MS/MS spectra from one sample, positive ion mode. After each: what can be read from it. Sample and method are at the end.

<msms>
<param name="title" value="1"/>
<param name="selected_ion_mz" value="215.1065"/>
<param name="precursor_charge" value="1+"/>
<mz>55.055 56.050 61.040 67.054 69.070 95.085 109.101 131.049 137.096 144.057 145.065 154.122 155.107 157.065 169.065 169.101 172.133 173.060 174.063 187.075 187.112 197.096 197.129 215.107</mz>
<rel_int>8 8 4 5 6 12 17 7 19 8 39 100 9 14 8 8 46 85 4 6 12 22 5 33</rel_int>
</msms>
Neutral losses: H2O to 197.096, CO to 187.112, C3H6 to 173.060. Fragment formulas: 197.096 C14H13O+, 187.112 C13H15O+, 173.060 C11H9O2+, 157.065 C11H9O+, 145.065 C10H9O+, 95.085 C7H11+. Ion formula C14H15O2+; adduct and structure open. Estimated probability 0.99. Eluted at 2.8 min.

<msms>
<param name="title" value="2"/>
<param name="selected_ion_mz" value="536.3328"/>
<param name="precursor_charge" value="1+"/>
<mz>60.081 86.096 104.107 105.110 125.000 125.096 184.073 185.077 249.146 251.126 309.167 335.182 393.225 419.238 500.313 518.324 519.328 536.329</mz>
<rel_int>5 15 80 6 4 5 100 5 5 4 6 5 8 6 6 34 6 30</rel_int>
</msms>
Peaks explained: 518.324 C26H49NO7P+, 184.073 C5H15NO4P+, 104.107 C5H14NO+, 86.096 C5H12N+. A weak lead: LPC 18:2;O, C26H50NO8P, [M+H]+. Estimated probability 0.79. Eluted at 5.3 min.

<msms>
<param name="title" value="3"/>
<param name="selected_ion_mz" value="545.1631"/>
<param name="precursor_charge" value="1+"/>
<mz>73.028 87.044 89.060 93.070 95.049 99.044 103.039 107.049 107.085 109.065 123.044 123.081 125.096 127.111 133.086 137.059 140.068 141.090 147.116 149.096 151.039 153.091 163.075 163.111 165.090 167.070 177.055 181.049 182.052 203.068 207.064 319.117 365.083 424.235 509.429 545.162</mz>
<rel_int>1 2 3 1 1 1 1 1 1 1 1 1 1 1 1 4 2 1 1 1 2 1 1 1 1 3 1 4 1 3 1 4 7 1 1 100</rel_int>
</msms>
Main product ions: 365.083 C15H18NaO9+, 319.117 C17H19O6+, 203.068 C10H12NaO3+, 181.049 C9H9O4+, 167.070 C9H11O3+, 137.059 C8H9O2+. Ion formula probably C25H30NaO12+. Estimated probability 0.72. Eluted at 3.9 min.

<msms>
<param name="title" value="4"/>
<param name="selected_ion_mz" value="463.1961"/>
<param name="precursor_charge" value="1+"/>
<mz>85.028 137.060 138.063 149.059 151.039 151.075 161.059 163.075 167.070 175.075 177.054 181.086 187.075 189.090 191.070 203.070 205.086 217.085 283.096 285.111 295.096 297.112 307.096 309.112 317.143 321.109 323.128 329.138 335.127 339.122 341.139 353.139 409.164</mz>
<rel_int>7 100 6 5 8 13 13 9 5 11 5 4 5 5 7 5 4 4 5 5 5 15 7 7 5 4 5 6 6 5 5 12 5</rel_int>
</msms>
Ion formula probably C24H31O9+. Estimated probability 0.81. Eluted at 3.4 min.

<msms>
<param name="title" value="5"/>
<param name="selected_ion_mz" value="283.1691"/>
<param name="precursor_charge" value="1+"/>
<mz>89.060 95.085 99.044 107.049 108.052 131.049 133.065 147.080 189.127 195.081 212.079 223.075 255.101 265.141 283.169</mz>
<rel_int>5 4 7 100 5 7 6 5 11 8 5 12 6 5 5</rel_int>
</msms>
Main product ions: 195.081 C14H11O+, 189.127 C13H17O+, 107.049 C7H7O+. Likely formula C19H22O2 ([M+H]+, ion C19H23O2+). Estimated probability 0.89. Eluted at 4.1 min.

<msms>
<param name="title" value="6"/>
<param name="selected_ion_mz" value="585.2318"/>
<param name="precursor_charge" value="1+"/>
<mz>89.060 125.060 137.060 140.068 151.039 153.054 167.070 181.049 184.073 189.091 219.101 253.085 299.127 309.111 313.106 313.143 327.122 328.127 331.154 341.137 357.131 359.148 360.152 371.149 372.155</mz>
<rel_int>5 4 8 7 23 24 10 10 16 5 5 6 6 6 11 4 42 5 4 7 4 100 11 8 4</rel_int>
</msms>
Main product ions: 359.148 C20H23O6+, 327.122 C19H19O5+, 153.054 C8H9O3+. Likely formula C31H36O11 ([M+H]+, ion C31H37O11+). Estimated probability 0.85. Eluted at 4.2 min.
Chance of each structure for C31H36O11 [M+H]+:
  COc1cc(C(=O)C(CO)Oc2c(OC)cc(C3Oc4c(OC)cc(CCCO)cc4C3CO)cc2OC)ccc1O (in silico), p=0.17
  COC1=CC2(C=C(OC)C1=O)C(CO)C(c1ccc(O)c(OC)c1)OC2C(CO)Oc1ccc(C=CCO)cc1OC, p=0.03
  something else, p=0.80

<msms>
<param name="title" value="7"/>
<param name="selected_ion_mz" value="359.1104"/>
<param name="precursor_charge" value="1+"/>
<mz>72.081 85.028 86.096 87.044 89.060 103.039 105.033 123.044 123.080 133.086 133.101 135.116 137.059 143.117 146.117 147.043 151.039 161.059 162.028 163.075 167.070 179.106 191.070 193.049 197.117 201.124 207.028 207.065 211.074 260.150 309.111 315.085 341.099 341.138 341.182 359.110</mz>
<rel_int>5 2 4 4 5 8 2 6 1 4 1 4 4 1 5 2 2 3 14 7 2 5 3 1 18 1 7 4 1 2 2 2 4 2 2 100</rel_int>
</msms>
Neutral losses: H2O to 341.099. Small ions: 123.044 C7H7O2+, 103.039 C4H7O3+, 72.081 C4H10N+. Eluted at 2.5 min.

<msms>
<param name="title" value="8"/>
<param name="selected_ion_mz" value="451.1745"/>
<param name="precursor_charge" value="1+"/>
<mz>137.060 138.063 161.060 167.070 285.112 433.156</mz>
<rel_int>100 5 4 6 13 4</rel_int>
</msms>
Peaks explained: 285.112 C17H17O4+, 167.070 C9H11O3+, 161.060 C10H9O2+, 137.060 C8H9O2+. Likely formula C26H26O7 ([M+H]+, ion C26H27O7+). Estimated probability 0.84. Eluted at 3.4 min.
Chance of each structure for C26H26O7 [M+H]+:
  COc1cc(C2Oc3cc(OCCO)c4c(c3CC2O)CCc2cc(O)ccc2-4)ccc1O, p=0.50
  something else, p=0.50

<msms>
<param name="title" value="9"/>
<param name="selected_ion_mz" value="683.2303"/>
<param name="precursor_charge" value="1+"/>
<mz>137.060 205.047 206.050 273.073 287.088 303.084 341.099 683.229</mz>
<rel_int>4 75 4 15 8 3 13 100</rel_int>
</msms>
Main product ions: 341.099 C17H18NaO6+, 273.073 C13H14NaO5+, 205.047 C9H10NaO4+. Ion formula probably C33H40NaO14+. Estimated probability 0.61. Eluted at 3.8 min.

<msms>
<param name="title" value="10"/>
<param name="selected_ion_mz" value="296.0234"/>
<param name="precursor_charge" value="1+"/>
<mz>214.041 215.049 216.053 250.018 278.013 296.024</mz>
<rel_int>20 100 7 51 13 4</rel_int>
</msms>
Neutral losses: H2O to 278.013, CH2O2 to 250.018. Peaks explained: 278.013 C14H10Cl2NO+, 250.018 C13H10Cl2N+, 214.041 C13H9ClN+. [M+H]+ of C14H11Cl2NO2, probably Diclofenac, O=C(O)Cc1ccccc1Nc1c(Cl)cccc1Cl. Estimated probability 0.79. Eluted at 5.8 min.
Chance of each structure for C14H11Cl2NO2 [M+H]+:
  Diclofenac, O=C(O)Cc1ccccc1Nc1c(Cl)cccc1Cl, p=0.79
  2-[3-amino-2-(2,6-dichlorophenyl)phenyl]acetic acid, Nc1cccc(CC(=O)O)c1-c1c(Cl)cccc1Cl, p=0.05
  something else, p=0.16

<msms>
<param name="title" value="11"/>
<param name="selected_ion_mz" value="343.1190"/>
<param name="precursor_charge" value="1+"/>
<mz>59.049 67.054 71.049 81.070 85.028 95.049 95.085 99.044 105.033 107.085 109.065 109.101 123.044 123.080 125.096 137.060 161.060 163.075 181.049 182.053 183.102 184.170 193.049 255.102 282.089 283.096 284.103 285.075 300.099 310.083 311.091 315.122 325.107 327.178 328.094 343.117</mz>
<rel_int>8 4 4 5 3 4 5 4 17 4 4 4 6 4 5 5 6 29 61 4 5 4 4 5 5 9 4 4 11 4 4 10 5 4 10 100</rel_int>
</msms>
Small ions: 123.044 C7H7O2+, 95.085 C7H11+, 59.049 C3H7O+. Eluted at 4.2 min.

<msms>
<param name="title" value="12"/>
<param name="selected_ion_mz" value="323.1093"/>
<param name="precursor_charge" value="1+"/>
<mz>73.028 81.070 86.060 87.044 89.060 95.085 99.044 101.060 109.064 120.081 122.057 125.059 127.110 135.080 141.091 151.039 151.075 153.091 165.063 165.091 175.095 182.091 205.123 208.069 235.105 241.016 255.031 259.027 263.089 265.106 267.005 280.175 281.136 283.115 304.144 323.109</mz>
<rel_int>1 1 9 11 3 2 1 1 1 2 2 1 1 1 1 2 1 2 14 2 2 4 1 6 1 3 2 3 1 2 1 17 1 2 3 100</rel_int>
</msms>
Neutral losses: C2H8NO4P to 182.091. Small ions: 89.060 C4H9O2+, 87.044 C4H7O2+, 86.060 C4H8NO+. Commonly read as 89.060 (polyethylene glycol unit), though other structures fit. Eluted at 1.0 min.

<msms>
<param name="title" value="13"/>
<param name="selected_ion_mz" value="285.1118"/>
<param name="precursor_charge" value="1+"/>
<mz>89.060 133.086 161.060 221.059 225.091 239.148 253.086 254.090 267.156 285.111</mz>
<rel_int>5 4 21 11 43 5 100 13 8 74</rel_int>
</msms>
Neutral losses: CH4O to 253.086, C2H4O2 to 225.091. Main product ions: 253.086 C16H13O3+, 225.091 C15H13O2+. Tentatively guaiacyl chalcone, COc1cc(C=CC(O)c2ccc(O)c(OC)c2)ccc1O or a related isomer (C17H18O5, [M+H-H2O]+). Estimated probability 0.51. Eluted at 1.9 min.
Chance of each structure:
  guaiacyl chalcone, COc1cc(C=CC(O)c2ccc(O)c(OC)c2)ccc1O as [M+H-H2O]+, p=0.43
  COc1cc(C=C=Cc2ccc(O)c(OC)c2)ccc1O as [M+H]+, p=0.04
  something else, p=0.53

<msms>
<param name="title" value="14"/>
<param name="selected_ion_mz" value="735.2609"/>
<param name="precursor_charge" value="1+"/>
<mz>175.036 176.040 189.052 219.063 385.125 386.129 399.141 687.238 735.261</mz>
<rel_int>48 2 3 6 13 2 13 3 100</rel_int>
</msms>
Peaks explained: 399.141 C20H24NaO7+, 385.125 C19H22NaO7+, 219.063 C10H12NaO4+, 175.036 C8H8NaO3+. Ion formula probably C37H44NaO14+. Estimated probability 0.66. Eluted at 3.2 min.
Chance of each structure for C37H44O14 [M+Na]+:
  COc1cc(C(O)C(CO)Oc2ccc(C(O)C(CO)Oc3ccc(C(O)C(CO)c4ccc(O)c(OC)c4)cc3OC)cc2OC)ccc1O, p=0.13
  something else, p=0.87

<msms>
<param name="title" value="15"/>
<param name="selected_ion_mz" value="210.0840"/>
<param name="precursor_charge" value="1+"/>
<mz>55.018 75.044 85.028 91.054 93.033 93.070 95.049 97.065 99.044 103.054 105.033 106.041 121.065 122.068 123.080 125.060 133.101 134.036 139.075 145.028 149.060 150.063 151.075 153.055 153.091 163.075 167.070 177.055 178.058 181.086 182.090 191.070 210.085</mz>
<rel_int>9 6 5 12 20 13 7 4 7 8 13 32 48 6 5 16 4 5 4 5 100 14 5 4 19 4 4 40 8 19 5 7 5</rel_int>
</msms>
Ion formula C11H13O4+; adduct and structure open. What was isolated is the M+1 isotope of that ion. Estimated probability 0.98. Eluted at 4.5 min.

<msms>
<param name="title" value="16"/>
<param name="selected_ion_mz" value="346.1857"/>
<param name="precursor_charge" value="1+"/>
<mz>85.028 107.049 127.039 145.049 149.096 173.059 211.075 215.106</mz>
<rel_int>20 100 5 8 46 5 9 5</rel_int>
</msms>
Fragment formulas: 149.096 C10H13O+, 107.049 C7H7O+. Tentatively Rhododendrin, CC(CCc1ccc(O)cc1)OC1OC(CO)C(O)C(O)C1O or a related isomer (C16H24O7, [M+NH4]+). Estimated probability 0.70. Eluted at 2.7 min.
Chance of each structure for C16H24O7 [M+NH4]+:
  Rhododendrin, CC(CCc1ccc(O)cc1)OC1OC(CO)C(O)C(O)C1O, p=0.70
  CC(O)CCc1ccc(OC2OC(CO)C(O)C(O)C2O)cc1, p=0.06
  something else, p=0.24

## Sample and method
Source given for the study: built environment
Acquired on: Q Exactive
Preparation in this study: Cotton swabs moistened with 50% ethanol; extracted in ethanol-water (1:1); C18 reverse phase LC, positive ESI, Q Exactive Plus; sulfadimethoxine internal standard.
Surface location: MensRestroom_DoorHandle
Setting: office building
Method: C18 positive ESI Q Exactive Plus
Extract: 50% ethanol
Material: metal surface swab
Study: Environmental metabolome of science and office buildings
Keywords: built environment
Repository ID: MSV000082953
